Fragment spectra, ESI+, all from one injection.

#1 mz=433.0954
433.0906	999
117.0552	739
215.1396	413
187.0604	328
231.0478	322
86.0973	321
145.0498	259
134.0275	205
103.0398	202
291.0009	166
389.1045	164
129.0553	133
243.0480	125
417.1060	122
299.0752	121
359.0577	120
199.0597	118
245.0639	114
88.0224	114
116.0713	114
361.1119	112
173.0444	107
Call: Small ions: 117.0552 C5H9O3+, 116.0713 C5H10NO2+, 103.0398 C4H7O3+, 86.0973 C5H12N+. Possible markers: 86.0973 (leucine or isoleucine immonium). RT 1.7 min.

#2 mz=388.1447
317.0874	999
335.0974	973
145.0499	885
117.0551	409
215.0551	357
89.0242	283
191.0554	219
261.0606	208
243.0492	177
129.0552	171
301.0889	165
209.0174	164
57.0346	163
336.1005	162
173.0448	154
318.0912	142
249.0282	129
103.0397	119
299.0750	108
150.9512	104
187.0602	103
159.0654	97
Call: Tentative composition C13H26NO12+. Another ion of the same compound would help confirm this. RT 1.7 min.
Peak assignments: 57.0346 = C3H5O+; 89.0242 = C3H5O3+; 103.0397 = C4H7O3+; 117.0551 = C5H9O3+; 129.0552 = C6H9O3+; 145.0499 = C6H9O4+; 159.0654 = C7H11O4+; 173.0448 = C7H9O5+; 187.0602 = C8H11O5+; 191.0554 = C7H11O6+; 261.0606 = C10H13O8+; 317.0874 = C13H17O9+ loss of H9NO3; 335.0974 = C13H19O10+ loss of 2 H2O + NH3

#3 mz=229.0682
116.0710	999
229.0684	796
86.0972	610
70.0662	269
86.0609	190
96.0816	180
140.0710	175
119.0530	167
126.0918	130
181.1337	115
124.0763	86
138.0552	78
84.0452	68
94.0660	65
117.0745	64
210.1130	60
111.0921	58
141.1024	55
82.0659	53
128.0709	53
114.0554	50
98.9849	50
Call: Unknown. RT 1.7 min.

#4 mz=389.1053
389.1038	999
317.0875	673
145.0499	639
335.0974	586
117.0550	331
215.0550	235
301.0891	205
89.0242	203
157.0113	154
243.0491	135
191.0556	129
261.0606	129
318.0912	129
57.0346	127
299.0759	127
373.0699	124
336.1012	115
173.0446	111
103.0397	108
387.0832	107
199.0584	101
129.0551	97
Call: Mass differences fit C6H10O4 to 243.0491. Small ions: 117.0550 C5H9O3+, 103.0397 C4H7O3+, 89.0242 C3H5O3+, 57.0346 C3H5O+. RT 1.7 min.

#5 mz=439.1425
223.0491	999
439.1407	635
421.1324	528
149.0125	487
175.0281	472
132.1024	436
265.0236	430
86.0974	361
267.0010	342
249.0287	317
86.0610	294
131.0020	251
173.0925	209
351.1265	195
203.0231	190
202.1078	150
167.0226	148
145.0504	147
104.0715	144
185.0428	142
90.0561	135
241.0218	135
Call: Mass differences fit H2O to 421.1324. Small ions: 173.0925 C7H13N2O3+, 104.0715 C4H10NO2+, 90.0561 C3H8NO2+, 86.0974 C5H12N+, 86.0610 C4H8NO+. Possible markers: 86.0974 (leucine or isoleucine immonium). RT 1.6 min.

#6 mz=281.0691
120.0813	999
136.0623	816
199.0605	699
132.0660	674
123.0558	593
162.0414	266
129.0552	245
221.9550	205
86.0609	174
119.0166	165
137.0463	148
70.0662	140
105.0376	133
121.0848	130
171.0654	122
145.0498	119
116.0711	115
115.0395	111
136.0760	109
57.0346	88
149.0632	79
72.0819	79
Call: Mass differences fit C6H10O5 to 119.0166, C6H8O6 to 105.0376. Small ions: 120.0813 C8H10N+, 116.0711 C5H10NO2+, 115.0395 C5H7O3+, 86.0609 C4H8NO+, 72.0819 C4H10N+, 70.0662 C4H8N+, 57.0346 C3H5O+. Possible markers: 120.0813 (phenylalanine immonium). RT 1.6 min.

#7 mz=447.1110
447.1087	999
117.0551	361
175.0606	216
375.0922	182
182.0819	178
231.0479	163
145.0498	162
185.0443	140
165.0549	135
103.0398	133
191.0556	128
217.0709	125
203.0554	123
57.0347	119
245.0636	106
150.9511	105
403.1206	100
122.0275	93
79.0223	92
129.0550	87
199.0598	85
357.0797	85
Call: Small ions: 117.0551 C5H9O3+, 103.0398 C4H7O3+, 57.0347 C3H5O+. RT 1.6 min.

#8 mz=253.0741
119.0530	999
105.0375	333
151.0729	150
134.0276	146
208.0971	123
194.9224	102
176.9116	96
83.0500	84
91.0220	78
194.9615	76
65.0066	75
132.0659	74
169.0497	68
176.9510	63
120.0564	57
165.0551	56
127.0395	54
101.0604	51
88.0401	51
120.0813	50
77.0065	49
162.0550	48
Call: Formula candidates: C9H17O6S+ 0.19. Small ions: 120.0813 C8H10N+, 101.0604 C5H9O2+, 88.0401 C3H6NO2+, 83.0500 C5H7O+. RT 1.7 min.

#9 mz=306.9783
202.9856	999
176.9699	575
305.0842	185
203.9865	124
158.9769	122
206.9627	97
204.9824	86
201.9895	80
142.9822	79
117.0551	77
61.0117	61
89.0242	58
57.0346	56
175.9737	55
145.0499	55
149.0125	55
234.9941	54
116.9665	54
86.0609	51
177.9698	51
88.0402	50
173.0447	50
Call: Small ions: 89.0242 C3H5O3+, 88.0402 C3H6NO2+, 86.0609 C4H8NO+, 57.0346 C3H5O+. RT 1.7 min.

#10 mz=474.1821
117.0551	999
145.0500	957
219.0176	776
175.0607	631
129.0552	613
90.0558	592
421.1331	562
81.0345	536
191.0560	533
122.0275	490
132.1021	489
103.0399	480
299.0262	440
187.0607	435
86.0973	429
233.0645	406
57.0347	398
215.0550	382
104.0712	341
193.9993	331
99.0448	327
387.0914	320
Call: Small ions: 117.0551 C5H9O3+, 104.0712 C4H10NO2+, 103.0399 C4H7O3+, 99.0448 C5H7O2+, 90.0558 C3H8NO2+, 86.0973 C5H12N+, 81.0345 C5H5O+, 57.0347 C3H5O+. Possible markers: 86.0973 (leucine or isoleucine immonium). RT 1.7 min.

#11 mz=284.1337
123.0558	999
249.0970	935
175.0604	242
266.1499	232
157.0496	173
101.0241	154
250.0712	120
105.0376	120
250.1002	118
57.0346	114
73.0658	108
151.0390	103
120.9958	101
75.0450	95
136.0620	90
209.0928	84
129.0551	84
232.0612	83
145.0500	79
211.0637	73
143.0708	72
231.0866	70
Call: Tentative composition C10H22NO8+. A better scan would help confirm this. RT 1.7 min.
Peak assignments: 57.0346 = C3H5O+; 73.0658 = C4H9O+; 75.0450 = C3H7O2+; 101.0241 = C4H5O3+; 129.0551 = C6H9O3+; 145.0500 = C6H9O4+; 151.0390 = C8H7O3+; 157.0496 = C7H9O4+; 175.0604 = C7H11O5+; 231.0866 = C10H15O6+ loss of 2 H2O + NH3; 249.0970 = C10H17O7+ loss of H2O + NH3

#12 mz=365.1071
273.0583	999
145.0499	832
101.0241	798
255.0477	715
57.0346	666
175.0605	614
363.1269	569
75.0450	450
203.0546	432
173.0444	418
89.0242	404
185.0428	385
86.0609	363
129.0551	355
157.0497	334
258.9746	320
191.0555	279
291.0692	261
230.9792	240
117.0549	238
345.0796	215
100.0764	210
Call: Mass differences fit C6H10O5 to 203.0546. Small ions: 117.0549 C5H9O3+, 101.0241 C4H5O3+, 100.0764 C5H10NO+, 89.0242 C3H5O3+, 86.0609 C4H8NO+, 75.0450 C3H7O2+, 57.0346 C3H5O+. RT 1.7 min.

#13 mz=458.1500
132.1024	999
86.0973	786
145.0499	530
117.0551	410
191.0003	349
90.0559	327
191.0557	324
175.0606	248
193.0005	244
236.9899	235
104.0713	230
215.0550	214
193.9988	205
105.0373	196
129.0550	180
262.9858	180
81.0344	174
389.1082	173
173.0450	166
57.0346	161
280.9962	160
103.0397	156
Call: Small ions: 117.0551 C5H9O3+, 104.0713 C4H10NO2+, 103.0397 C4H7O3+, 90.0559 C3H8NO2+, 86.0973 C5H12N+, 81.0344 C5H5O+, 57.0346 C3H5O+. Possible markers: 86.0973 (leucine or isoleucine immonium). RT 1.7 min.

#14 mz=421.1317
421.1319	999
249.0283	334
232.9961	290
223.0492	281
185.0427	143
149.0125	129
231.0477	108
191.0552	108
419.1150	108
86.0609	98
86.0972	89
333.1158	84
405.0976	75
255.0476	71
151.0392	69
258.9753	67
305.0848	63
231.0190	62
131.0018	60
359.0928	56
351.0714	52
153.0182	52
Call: Likely metal adduct ion. RT 1.6 min.

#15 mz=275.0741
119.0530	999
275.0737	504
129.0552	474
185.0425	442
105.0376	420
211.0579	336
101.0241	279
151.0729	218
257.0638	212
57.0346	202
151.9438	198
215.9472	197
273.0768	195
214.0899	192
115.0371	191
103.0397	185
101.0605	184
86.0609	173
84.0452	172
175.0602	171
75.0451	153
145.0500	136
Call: Ion C9H16NaO8+, likely [M+Na]+ of C9H16O8; structure open. A better scan would help confirm this. RT 1.7 min.
Peak assignments: 57.0346 = C3H5O+; 75.0451 = C3H7O2+; 101.0241 = C4H5O3+; 101.0605 = C5H9O2+; 103.0397 = C4H7O3+; 115.0371 = C3H8NaO3+; 129.0552 = C6H9O3+; 145.0500 = C6H9O4+; 151.0729 = C7H12NaO2+; 175.0602 = C7H11O5+; 185.0425 = C6H10NaO5+ loss of C3H6O3; 211.0579 = C8H12NaO5+ loss of CH2O2 + H2O; 257.0638 = C9H14NaO7+ loss of H2O; 275.0737 = C9H16NaO8+ (precursor)

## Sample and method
Sample origin: Fusarium fujikuroi
Instrument: Q Exactive
Material: culture extract
Medium: high-nitrogen ICI medium (60 mM NH4NO3)
Treatment: conditioned medium of R. solanacearum ΔrmyA mutant (no ralsolamycin)
Dataset: Fusarium
Keywords: Co-Culture 10% ICI 100% ICI
MassIVE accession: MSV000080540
